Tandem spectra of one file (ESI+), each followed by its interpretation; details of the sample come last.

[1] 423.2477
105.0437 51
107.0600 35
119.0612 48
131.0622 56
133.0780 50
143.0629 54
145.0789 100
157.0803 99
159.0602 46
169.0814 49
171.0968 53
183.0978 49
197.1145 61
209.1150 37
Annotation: Small ions: 107.0600 C6H7N2+. Eluted at 298 s.

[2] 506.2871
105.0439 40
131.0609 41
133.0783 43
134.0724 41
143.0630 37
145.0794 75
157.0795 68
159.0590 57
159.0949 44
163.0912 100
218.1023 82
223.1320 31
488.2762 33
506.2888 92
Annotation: Neutral losses: H2O to 488.2762. Small ions: 105.0439 C6H5N2+. Eluted at 250 s.

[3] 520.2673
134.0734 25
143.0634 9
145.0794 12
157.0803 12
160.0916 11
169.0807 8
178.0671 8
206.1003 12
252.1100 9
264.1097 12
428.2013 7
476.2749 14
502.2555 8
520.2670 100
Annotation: Neutral losses: H2O to 502.2555, CO2 to 476.2749. Eluted at 236 s.

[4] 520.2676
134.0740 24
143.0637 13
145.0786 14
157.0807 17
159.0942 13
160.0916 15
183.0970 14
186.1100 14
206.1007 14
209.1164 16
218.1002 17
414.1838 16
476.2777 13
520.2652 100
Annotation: Neutral losses: CO2 to 476.2777. Eluted at 239 s.

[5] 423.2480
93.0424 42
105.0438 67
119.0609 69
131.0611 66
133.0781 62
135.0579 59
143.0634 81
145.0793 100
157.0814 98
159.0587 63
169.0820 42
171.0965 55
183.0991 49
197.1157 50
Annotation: Small ions: 119.0609 C7H7N2+. Eluted at 299 s.

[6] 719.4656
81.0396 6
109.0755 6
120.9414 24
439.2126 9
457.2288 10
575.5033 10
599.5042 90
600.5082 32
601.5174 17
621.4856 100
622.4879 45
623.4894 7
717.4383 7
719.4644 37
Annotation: A weak lead: PA 36:4, C39H69O8P, [M+Na]+. Eluted at 399 s.
Fragment ions: 599.5042 = C37H68NaO4+ (C2HO4P lost); 621.4856 = C39H66NaO4+ (H3PO4 lost); 719.4644 = C39H69NaO8P+ (precursor)

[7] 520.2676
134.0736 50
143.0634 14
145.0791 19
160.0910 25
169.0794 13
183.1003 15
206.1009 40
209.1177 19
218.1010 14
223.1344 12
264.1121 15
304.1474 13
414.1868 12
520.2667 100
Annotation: Unassigned. Eluted at 233 s.

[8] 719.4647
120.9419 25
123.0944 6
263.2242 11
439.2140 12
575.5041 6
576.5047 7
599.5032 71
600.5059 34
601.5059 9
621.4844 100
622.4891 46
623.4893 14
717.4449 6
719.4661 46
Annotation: Tentative composition C39H69NaO8P+. Eluted at 406 s.
Fragment ions: 599.5032 = C37H68NaO4+ (C2HO4P lost); 621.4844 = C39H66NaO4+ (H3PO4 lost); 719.4661 = C39H69NaO8P+ (precursor)

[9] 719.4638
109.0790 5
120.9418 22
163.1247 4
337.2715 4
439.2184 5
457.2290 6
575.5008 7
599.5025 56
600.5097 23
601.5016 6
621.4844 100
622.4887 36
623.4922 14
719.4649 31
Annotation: Tentative composition C39H69NaO8P+. Eluted at 404 s.
Fragment ions: 337.2715 = C19H38NaO3+; 599.5025 = C37H68NaO4+ (C2HO4P lost); 621.4844 = C39H66NaO4+ (H3PO4 lost); 719.4649 = C39H69NaO8P+ (precursor)

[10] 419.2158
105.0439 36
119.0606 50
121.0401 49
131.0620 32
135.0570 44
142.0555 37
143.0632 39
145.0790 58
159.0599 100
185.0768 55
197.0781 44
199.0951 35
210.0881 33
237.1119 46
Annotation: Small ions: 119.0606 C7H7N2+, 105.0439 C6H5N2+. Eluted at 296 s.

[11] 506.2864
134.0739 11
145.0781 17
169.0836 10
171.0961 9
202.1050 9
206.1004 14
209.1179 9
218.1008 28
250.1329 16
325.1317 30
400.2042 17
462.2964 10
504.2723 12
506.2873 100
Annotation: Neutral losses: CO2 to 462.2964. Eluted at 246 s.

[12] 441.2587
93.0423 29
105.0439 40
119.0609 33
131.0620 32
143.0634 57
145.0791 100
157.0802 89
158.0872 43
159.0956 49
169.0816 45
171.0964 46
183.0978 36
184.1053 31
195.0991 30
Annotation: Small ions: 105.0439 C6H5N2+. Eluted at 280 s.

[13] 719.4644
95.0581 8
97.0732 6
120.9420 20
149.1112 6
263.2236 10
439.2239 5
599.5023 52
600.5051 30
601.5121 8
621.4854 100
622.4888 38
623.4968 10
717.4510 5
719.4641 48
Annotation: Tentative composition C39H69NaO8P+. Eluted at 403 s.
Fragment ions: 599.5023 = C37H68NaO4+ (C2HO4P lost); 621.4854 = C39H66NaO4+ (H3PO4 lost); 719.4641 = C39H69NaO8P+ (precursor)

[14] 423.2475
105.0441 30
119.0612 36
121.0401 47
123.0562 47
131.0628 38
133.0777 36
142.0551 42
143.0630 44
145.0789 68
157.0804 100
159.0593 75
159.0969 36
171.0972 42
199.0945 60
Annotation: Small ions: 105.0441 C6H5N2+. Eluted at 280 s.

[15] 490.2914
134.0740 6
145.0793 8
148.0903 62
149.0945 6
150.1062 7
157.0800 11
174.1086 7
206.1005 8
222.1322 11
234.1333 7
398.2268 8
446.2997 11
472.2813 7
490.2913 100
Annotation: Neutral losses: H2O to 472.2813, CO2 to 446.2997. Eluted at 254 s.

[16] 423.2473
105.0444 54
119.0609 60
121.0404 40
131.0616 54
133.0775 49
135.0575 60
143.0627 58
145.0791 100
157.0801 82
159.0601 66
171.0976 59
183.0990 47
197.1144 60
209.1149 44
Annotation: Small ions: 105.0444 C6H5N2+. Eluted at 308 s.

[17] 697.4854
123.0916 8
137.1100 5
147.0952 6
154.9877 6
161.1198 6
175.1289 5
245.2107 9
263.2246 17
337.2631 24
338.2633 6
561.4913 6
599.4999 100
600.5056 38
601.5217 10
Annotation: Tentative composition C39H70O8P+. A better scan would help confirm this. Eluted at 389 s.

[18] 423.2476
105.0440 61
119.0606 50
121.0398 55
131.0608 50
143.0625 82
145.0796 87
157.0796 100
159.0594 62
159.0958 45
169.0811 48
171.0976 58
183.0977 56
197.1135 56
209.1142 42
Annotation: Small ions: 131.0608 C8H7N2+, 119.0606 C7H7N2+, 105.0440 C6H5N2+. Eluted at 304 s.

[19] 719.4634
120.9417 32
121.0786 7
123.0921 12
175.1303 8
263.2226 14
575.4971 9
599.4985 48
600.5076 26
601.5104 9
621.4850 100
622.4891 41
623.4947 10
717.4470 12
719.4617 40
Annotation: Tentative composition C39H69NaO8P+. Eluted at 389 s.
Fragment ions: 263.2226 = C14H31O4+; 599.4985 = C37H68NaO4+ (C2HO4P lost); 621.4850 = C39H66NaO4+ (H3PO4 lost); 719.4617 = C39H69NaO8P+ (precursor)

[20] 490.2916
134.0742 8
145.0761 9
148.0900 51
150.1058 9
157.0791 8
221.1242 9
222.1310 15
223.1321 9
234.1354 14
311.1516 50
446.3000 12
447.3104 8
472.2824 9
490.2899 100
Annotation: Neutral losses: CO2 to 446.3000. Small ions: 145.0761 C9H9N2+. Eluted at 261 s.

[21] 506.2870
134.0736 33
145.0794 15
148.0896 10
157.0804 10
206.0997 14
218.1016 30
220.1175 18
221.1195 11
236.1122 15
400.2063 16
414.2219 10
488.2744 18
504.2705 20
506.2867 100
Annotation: Neutral losses: H2O to 488.2744. Eluted at 236 s.

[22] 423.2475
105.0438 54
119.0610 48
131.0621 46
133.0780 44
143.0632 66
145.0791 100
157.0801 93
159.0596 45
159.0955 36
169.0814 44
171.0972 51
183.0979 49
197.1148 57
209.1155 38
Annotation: Small ions: 105.0438 C6H5N2+. Eluted at 303 s.

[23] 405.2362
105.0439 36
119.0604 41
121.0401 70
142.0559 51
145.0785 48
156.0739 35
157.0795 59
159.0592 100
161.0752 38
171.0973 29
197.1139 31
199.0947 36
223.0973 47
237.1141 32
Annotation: Small ions: 119.0604 C7H7N2+, 105.0439 C6H5N2+. Eluted at 309 s.

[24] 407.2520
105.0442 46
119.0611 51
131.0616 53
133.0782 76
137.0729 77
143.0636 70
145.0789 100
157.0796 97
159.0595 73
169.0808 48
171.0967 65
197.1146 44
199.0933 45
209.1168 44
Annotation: Small ions: 105.0442 C6H5N2+. Eluted at 324 s.

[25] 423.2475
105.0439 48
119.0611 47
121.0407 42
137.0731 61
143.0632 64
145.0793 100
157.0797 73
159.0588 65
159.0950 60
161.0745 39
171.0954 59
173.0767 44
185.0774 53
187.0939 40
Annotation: Small ions: 105.0439 C6H5N2+. Eluted at 282 s.

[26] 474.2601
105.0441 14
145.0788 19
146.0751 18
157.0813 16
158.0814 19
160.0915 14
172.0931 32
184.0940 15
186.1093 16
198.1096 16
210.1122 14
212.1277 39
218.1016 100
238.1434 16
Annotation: Small ions: 158.0814 C7H12NO3+, 105.0441 C6H5N2+. Eluted at 313 s.

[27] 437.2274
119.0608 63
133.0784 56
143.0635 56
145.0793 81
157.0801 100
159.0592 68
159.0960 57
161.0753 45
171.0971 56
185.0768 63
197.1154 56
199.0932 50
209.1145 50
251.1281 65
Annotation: Small ions: 119.0608 C7H7N2+. Eluted at 278 s.

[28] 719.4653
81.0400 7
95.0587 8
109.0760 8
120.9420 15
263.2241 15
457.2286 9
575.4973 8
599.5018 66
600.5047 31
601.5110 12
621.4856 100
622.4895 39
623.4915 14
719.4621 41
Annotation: A weak lead: PA 36:4, C39H69O8P, [M+Na]+. Eluted at 401 s.
Fragment ions: 599.5018 = C37H68NaO4+ (C2HO4P lost); 621.4856 = C39H66NaO4+ (H3PO4 lost); 719.4621 = C39H69NaO8P+ (precursor)

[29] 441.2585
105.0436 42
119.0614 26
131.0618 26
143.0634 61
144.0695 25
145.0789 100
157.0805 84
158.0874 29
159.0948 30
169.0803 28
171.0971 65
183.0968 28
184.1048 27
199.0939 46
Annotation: Unknown. Eluted at 294 s.

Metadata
Source: Clavulinopsis laeticolor
Mass spectrometer: impact HD
This injection: extract: methanol; setting: wild collected, mushroom festival, rural; material: mushroom fruiting body tissue
Title: Mount Pisgah Mushrooms 2019 Samples
